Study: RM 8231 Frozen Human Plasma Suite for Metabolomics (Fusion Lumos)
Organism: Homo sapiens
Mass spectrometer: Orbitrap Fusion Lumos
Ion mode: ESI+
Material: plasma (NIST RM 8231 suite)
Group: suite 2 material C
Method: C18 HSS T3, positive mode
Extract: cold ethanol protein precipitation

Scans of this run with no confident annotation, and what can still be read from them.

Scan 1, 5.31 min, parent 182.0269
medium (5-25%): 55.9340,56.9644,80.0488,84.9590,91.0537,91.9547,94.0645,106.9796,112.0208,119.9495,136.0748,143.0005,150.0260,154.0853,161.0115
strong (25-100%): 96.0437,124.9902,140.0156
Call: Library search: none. Candidate ion formulas, none certain: C8H8NO2S+ (score 0.22, explains 40%). Neutral losses: C2H2O to 140.0156. Low-mass fragments fit 96.0437 C5H6NO+, 94.0645 C6H8N+, 91.0537 C7H7+, 80.0488 C5H6N+.

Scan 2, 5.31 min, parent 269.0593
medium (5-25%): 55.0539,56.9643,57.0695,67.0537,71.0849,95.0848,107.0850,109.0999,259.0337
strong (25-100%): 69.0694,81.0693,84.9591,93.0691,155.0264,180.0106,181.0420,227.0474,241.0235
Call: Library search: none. No formula scored well. Neutral losses: C2H2O to 227.0474. Low-mass fragments fit 107.0850 C8H11+, 95.0848 C7H11+, 93.0691 C7H9+, 81.0693 C6H9+, 71.0849 C5H11+, 69.0694 C5H9+, 67.0537 C5H7+, 57.0695 C4H9+, 55.0539 C4H7+.

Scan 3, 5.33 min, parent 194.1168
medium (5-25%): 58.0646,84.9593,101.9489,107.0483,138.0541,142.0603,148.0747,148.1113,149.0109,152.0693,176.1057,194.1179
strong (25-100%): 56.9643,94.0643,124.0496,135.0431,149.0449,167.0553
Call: Ion formula C11H16NO2+; adduct and structure open.

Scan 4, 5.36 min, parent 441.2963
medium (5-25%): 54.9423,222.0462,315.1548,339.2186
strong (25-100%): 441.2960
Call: Likely formula C26H42O4 ([M+Na]+, ion C26H42NaO4+).

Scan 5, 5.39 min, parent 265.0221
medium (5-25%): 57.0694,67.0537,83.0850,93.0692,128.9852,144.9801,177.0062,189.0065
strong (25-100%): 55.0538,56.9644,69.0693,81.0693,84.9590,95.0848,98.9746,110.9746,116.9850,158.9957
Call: Likely calcium adduct ion: CaC7H13O8+. A better scan would help confirm this.

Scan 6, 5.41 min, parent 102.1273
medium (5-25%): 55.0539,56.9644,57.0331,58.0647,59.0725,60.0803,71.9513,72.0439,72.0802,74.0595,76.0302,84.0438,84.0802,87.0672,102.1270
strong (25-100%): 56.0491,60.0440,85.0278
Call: Tentative composition C6H16N+.

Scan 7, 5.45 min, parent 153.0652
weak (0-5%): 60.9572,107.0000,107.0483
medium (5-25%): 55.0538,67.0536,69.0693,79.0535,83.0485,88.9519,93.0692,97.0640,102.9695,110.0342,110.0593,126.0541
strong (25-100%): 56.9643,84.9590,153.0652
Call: Ion formula C7H9N2O2+; adduct and structure open. A better scan would help confirm this. Much of the strong signal is not assigned to this ion.

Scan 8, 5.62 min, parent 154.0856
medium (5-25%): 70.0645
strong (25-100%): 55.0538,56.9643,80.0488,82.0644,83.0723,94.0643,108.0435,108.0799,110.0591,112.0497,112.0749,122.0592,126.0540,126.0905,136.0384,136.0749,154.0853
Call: Ion formula C8H12NO2+; adduct and structure open.
Peak formulas, by exact mass: 154.0853: precursor | 136.0749: C8H10NO+ | 126.0905: C7H12NO+ | 126.0540: C6H8NO2+ | 122.0592: C7H8NO+ | 112.0749: C6H10NO+ | 110.0591: C6H8NO+ | 108.0799: C7H10N+ | 108.0435: C6H6NO+ | 94.0643: C6H8N+ | 82.0644: C5H8N+ | 80.0488: C5H6N+ | 70.0645: C4H8N+ | 55.0538: C4H7+
